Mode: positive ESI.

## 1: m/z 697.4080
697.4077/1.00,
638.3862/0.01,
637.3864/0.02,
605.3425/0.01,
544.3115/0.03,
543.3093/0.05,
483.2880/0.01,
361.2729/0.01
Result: [M+Na]+ of C42H58O7; a weak lead is CC(=O)OC1CC(C)(C)C(=C=CC(=CC=CC(C)=CC=CC=C(C)C=CC=C(C)C(=O)CC23OC2(C)CC(O)CC3(C)C)CO)C(C)(O)C1 or something close to it. Likely class: Prenol lipids. Another ion of the same compound would help confirm this. Confidence 0.52. Observed at 1026 s.
Peaks:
  605.3425 = C35H50NaO7+ loss of C7H8
  637.3864 = C40H54NaO5+ loss of C2H4O2
  697.4077 = C42H58NaO7+ precursor

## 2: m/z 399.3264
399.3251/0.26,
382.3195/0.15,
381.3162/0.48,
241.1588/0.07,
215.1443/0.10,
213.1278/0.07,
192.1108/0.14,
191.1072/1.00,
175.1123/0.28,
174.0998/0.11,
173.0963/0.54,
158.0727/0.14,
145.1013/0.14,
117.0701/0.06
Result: [M+H]+ of C27H42O2; a weak lead is CC(C)CCCC(C)C1CCC2C3=C(CCC21C)C1(C)CCC(O)CC1=CC3=O or something close to it. Likely class: Steroids and steroid derivatives. Confidence 0.51. Observed at 1215 s.
Peaks:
  117.0701 = C9H9+
  145.1013 = C11H13+
  158.0727 = C11H10O+•
  173.0963 = C12H13O+
  175.1123 = C12H15O+
  191.1072 = C12H15O2+
  213.1278 = C15H17O+
  215.1443 = C15H19O+
  241.1588 = C17H21O+
  381.3162 = C27H41O+ loss of H2O
  399.3251 = C27H43O2+ precursor
Structure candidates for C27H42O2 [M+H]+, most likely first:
  0.44 CC(C)CCCC(C)C1CCC2C3=C(CCC21C)C1(C)CCC(O)CC1=CC3=O
  0.07 CC1=C(C=CC2=CCCC3(C)C2CCC3C(C)CCCC(C)C)CC(O)CC1=O
  0.49 none of these

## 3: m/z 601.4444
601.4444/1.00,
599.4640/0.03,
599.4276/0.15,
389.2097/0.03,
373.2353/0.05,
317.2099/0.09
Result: Best ion formula, uncertain: C35H62NaO6+. Observed at 1288 s.

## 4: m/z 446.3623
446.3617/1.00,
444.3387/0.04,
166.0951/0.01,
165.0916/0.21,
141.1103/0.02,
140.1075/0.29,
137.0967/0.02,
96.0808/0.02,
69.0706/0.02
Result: Tentative formulas, best first: C28H48NO3+ (score 0.88, explains 76%). If right, neutral C28H47NO3, [M+H]+. If C28H48NO3+: fragment formulas: 165.0916 C10H13O2+, 140.1075 C8H14NO+, 137.0967 C9H13O+, 96.0808 C6H10N+, 69.0706 C5H9+. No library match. Observed at 1346 s.

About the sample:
Source: Pseudo-nitzschia multistriata
Mass spectrometer: Bruker Daltonics maXis series
Preparation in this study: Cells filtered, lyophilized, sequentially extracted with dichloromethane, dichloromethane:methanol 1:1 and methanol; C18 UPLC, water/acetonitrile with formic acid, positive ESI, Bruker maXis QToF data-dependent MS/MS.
Material: cell pellet endo-metabolites
Medium: artificial sea water
Data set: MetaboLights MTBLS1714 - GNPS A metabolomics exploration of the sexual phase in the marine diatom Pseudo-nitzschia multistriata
